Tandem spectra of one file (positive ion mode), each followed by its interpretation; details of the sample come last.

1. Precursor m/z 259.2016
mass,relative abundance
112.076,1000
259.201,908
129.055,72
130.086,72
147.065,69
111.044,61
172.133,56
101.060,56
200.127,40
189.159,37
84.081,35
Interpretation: Tentative composition C13H27N2O3+. tR 1.4 min.
Assigned peaks: 259.201 C13H27N2O3+ (precursor); 172.133 C9H18NO2+; 130.086 C6H12NO2+; 129.055 C6H9O3+; 112.076 C6H10NO+; 111.044 C6H7O2+; 101.060 C5H9O2+

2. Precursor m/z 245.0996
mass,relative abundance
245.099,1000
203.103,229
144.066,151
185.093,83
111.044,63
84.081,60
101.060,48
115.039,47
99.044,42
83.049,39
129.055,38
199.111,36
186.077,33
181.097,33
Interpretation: Fragments with one fitting formula: 101.060 C5H9O2+, 84.081 C5H10N+, 83.049 C5H7O+. Possible markers: 84.081 (lysine or pipecolate immonium). No confident formula. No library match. tR 1.4 min.

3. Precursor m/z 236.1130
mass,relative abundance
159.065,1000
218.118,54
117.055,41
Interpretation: Likely triacetin, CC(=O)OCC(COC(C)=O)OC(C)=O (C9H14O6, [M+NH4]+). tR 1.4 min.
Structure candidates for C9H14O6 [M+NH4]+, most likely first: 0.80 triacetin, CC(=O)OCC(COC(C)=O)OC(C)=O; 0.04 1,1-diacetyloxypropan-2-yl acetate, CC(=O)OC(C)C(OC(C)=O)OC(C)=O; 0.16 not listed
Assigned peaks: 159.065 C7H11O4+; 117.055 C5H9O3+

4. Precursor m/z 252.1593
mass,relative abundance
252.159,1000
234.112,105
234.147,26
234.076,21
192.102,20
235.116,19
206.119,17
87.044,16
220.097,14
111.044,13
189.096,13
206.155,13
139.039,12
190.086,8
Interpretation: Tentative composition C14H22NO3+. tR 1.4 min.

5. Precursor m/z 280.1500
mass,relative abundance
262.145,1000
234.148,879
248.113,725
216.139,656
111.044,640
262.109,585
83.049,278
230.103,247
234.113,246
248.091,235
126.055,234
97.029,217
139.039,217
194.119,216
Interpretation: Fragments with one fitting formula: 111.044 C6H7O2+, 83.049 C5H7O+. No confident formula. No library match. tR 1.4 min.

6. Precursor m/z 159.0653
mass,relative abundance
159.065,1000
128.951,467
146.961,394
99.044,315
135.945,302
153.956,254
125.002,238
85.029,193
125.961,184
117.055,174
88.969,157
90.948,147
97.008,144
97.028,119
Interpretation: Ion C7H11O4+, likely [M+H]+ of C7H10O4; structure open. Much of the strong signal is not assigned to this ion. tR 1.4 min.

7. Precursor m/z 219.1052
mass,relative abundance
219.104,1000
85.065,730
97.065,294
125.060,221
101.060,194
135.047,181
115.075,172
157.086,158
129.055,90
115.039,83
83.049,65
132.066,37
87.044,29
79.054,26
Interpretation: Tentative composition C10H19O3S+. A better scan would help confirm this. tR 1.5 min.
Assigned peaks: 219.104 C10H19O3S+ (precursor); 157.086 C8H13O3+; 135.047 C5H11O2S+; 129.055 C6H9O3+; 125.060 C7H9O2+; 115.075 C6H11O2+; 115.039 C5H7O3+; 101.060 C5H9O2+; 97.065 C6H9O+; 87.044 C4H7O2+; 85.065 C5H9O+; 83.049 C5H7O+

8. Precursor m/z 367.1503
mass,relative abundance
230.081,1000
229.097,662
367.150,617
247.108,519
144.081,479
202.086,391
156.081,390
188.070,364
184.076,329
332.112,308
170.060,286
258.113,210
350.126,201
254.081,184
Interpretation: Neutral losses: H2O + NH3 to 332.112. Formula candidates: C17H23N2O7+ (86% of fragment height). If right, neutral C17H22N2O7, [M+H]+. Assuming C17H23N2O7+: fragments: 332.112 C17H18NO6+, 258.113 C15H16NO3+, 254.081 C15H12NO3+, 247.108 C13H15N2O3+, 230.081 C13H12NO3+, 229.097 C13H13N2O2+, 202.086 C12H12NO2+, 188.070 C11H10NO2+, 184.076 C12H10NO+, 170.060 C11H8NO+, 156.081 C11H10N+, 144.081 C10H10N+. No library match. tR 1.5 min.

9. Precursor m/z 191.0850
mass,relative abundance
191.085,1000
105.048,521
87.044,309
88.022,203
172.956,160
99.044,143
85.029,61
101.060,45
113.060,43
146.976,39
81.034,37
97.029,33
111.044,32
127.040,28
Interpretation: Ion C7H15N2O2S+, likely [M+H]+ of C7H14N2O2S; structure open. tR 1.5 min.
Assigned peaks: 191.085 C7H15N2O2S+ (precursor); 113.060 C6H9O2+; 111.044 C6H7O2+; 105.048 C3H9N2S+; 101.060 C5H9O2+; 99.044 C5H7O2+; 97.029 C5H5O2+; 88.022 C3H6NS+; 87.044 C4H7O2+; 85.029 C4H5O2+; 81.034 C5H5O+

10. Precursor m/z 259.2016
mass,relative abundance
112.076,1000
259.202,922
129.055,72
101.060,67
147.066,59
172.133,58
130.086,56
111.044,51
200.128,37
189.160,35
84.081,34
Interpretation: Tentative composition C13H27N2O3+. tR 1.5 min.
Assigned peaks: 259.202 C13H27N2O3+ (precursor); 172.133 C9H18NO2+; 130.086 C6H12NO2+; 129.055 C6H9O3+; 112.076 C6H10NO+; 111.044 C6H7O2+; 101.060 C5H9O2+

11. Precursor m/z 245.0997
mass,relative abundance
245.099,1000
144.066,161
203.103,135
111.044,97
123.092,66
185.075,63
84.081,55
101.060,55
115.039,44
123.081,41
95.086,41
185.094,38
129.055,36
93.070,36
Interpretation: Fragments with one fitting formula: 123.092 C7H11N2+, 101.060 C5H9O2+, 95.086 C7H11+, 93.070 C7H9+, 84.081 C5H10N+. Possible markers: 84.081 (lysine or pipecolate immonium). No confident formula. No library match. tR 1.5 min.

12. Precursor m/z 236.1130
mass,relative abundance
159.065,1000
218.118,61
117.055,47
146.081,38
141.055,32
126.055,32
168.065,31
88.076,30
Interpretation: Likely triacetin, CC(=O)OCC(COC(C)=O)OC(C)=O (C9H14O6, [M+NH4]+). tR 1.5 min.
Structure candidates for C9H14O6 [M+NH4]+, most likely first: 0.80 triacetin, CC(=O)OCC(COC(C)=O)OC(C)=O; 0.04 1,1-diacetyloxypropan-2-yl acetate, CC(=O)OC(C)C(OC(C)=O)OC(C)=O; 0.16 not listed
Assigned peaks: 159.065 C7H11O4+; 117.055 C5H9O3+

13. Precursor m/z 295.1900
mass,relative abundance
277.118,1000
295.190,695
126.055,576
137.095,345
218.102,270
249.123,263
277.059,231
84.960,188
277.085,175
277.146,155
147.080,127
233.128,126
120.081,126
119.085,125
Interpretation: Fragments with one fitting formula: 120.081 C8H10N+, 119.085 C9H11+. No confident formula. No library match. tR 1.5 min.

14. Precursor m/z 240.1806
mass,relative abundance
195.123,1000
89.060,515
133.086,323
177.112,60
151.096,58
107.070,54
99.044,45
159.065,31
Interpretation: Likely 3,6,9,12-Tetraoxatetradecan-1-ol, CCOCCOCCOCCOCCO (C10H22O5, [M+NH4]+). Likely class: Organooxygen compounds. tR 1.6 min.
Structure candidates for C10H22O5 [M+NH4]+, most likely first: 0.72 3,6,9,12-Tetraoxatetradecan-1-ol, CCOCCOCCOCCOCCO; 0.28 not listed
Assigned peaks: 195.123 C8H19O5+; 177.112 C8H17O4+; 151.096 C6H15O4+ from *OCCOCCOCCO; 107.070 C4H11O3+ from *OCCOCCO; 99.044 C5H7O2+; 89.060 C4H9O2+

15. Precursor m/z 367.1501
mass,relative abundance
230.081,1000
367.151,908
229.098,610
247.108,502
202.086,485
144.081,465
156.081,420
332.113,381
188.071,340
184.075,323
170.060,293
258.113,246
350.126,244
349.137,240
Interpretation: Neutral losses: H2O + NH3 to 332.113. Formula candidates: C17H23N2O7+ (83% of fragment height). If right, neutral C17H22N2O7, [M+H]+. Assuming C17H23N2O7+: fragments: 332.113 C17H18NO6+, 258.113 C15H16NO3+, 247.108 C13H15N2O3+, 230.081 C13H12NO3+, 229.098 C13H13N2O2+, 202.086 C12H12NO2+, 188.071 C11H10NO2+, 184.075 C12H10NO+, 170.060 C11H8NO+, 156.081 C11H10N+, 144.081 C10H10N+. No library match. tR 1.6 min.

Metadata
Source given for the study: environmental samples
MS platform: Q Exactive
This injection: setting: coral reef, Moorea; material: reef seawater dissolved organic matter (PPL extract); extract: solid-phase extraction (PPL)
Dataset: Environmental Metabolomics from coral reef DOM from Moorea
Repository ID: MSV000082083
